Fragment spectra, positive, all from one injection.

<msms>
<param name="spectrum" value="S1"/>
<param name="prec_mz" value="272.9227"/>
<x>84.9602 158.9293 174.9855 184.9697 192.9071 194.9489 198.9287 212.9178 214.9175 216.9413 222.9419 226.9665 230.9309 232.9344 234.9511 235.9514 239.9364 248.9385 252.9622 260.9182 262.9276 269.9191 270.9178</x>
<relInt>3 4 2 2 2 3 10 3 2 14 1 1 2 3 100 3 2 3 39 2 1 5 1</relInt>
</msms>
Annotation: Reads as inorganic or metal-containing ion. Retention 0.5 min.

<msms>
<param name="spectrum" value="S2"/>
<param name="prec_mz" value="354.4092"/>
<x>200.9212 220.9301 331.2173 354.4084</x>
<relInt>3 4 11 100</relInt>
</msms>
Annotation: Ion formula probably C24H52N+. Retention 8.4 min.

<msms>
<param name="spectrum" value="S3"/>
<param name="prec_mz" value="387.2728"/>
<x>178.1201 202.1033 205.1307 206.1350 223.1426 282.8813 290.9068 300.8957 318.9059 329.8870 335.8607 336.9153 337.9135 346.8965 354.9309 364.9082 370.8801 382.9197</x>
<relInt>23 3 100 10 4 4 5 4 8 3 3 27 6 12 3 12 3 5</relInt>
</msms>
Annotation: Ion formula probably C20H36N4NaO2+. Retention 3.6 min.
Peak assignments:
178.1201 C9H17NNaO+
205.1307 C10H18N2NaO+
223.1426 C10H20N2NaO2+

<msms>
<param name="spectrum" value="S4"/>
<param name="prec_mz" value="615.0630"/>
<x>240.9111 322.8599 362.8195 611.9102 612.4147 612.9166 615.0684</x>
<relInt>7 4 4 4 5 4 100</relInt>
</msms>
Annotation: Reads as inorganic or metal-containing ion. Retention 9.8 min.

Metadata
Organism or sample type: Mus musculus
Acquired on: impact
Preparation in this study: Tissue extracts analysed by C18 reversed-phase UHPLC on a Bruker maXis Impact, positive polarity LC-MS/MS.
Material: uterus
Treatment: Candida colonization
Method: C18 RP-UHPLC positive maXis Impact
MassIVE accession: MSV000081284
